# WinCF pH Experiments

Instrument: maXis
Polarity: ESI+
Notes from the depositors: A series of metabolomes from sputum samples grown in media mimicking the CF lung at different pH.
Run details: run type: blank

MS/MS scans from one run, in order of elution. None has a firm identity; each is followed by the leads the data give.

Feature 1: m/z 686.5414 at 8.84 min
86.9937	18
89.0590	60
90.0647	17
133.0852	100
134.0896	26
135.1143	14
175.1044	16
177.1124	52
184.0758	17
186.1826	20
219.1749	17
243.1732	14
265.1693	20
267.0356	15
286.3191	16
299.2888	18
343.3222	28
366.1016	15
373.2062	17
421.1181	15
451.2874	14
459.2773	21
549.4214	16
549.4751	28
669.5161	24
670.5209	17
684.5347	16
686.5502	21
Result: Tentative composition C35H76NO11+. (p = 0.57).
Annotated peaks: m/z 669.5161 C35H73O11+ | m/z 459.2773 C20H43O11+ | m/z 373.2062 C15H33O10+ | m/z 243.1732 C17H23O+ | m/z 219.1749 C15H23O+ | m/z 177.1124 C8H17O4+ | m/z 133.0852 C6H13O3+ | m/z 89.0590 C4H9O2+

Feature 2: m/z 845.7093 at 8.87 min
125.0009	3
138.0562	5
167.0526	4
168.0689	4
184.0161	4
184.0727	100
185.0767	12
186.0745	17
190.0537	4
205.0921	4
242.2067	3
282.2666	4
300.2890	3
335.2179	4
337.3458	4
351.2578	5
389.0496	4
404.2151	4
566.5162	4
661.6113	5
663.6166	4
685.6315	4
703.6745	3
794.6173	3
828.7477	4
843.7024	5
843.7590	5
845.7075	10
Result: Tentative composition C48H98N2O7P+. (p = 0.74)

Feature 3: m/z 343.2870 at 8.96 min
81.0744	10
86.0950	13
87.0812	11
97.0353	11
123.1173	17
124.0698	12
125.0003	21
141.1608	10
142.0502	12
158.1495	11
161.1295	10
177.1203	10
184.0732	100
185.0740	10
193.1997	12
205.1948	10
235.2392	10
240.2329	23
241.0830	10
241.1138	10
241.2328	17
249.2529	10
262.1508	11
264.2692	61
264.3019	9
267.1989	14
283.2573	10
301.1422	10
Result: Fragments with one fitting formula: 142.0502 C6H8NO3+, 123.1173 C9H15+, 87.0812 C5H11O+.

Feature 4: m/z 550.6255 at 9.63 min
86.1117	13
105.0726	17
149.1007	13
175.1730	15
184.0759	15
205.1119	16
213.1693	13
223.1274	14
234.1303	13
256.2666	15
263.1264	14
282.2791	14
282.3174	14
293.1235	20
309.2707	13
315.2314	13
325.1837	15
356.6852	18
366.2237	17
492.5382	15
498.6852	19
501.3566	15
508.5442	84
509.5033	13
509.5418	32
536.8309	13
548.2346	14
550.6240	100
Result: Tentative composition C38H80N+. A better scan would help confirm this. Some main peaks are unassigned, so the spectrum may be mixed.

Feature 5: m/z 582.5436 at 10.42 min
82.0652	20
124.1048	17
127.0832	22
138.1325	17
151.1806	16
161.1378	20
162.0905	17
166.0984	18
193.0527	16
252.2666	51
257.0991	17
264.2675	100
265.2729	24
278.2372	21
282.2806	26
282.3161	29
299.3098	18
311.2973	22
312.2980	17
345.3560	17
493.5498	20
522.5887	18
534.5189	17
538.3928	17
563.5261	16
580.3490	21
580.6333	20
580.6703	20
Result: Tentative composition C36H72NO4+. Some main peaks are unassigned, so the spectrum may be mixed.

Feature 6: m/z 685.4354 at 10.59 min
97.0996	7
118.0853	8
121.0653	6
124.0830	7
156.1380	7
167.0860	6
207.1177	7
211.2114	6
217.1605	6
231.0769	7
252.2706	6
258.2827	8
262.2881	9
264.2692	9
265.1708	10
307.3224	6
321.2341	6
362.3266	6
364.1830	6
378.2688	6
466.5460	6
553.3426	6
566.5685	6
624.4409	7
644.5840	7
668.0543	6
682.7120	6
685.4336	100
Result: Composition C42H63NaO4P+; not identified further. Another ion of the same compound would help confirm this.

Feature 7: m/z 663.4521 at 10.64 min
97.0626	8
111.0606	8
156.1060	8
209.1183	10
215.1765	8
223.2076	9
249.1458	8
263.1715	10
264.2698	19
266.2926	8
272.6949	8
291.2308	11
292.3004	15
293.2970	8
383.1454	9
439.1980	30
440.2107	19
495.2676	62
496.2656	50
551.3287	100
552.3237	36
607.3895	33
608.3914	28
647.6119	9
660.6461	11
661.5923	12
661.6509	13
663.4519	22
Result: Tentatively Tris(2,4-di-tert-butylphenyl)phosphate, CC(C)(C)c1ccc(OP(=O)(Oc2ccc(C(C)(C)C)cc2C(C)(C)C)Oc2ccc(C(C)(C)C)cc2C(C)(C)C)c(C(C)(C)C)c1 (C42H63O4P, [M+H]+).

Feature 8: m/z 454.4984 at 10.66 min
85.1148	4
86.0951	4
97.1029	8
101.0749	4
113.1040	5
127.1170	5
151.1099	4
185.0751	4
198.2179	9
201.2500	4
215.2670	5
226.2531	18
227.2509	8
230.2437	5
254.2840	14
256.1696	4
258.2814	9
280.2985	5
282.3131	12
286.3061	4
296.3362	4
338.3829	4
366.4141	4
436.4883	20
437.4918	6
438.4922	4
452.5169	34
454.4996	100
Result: Tentative composition C30H64NO+.
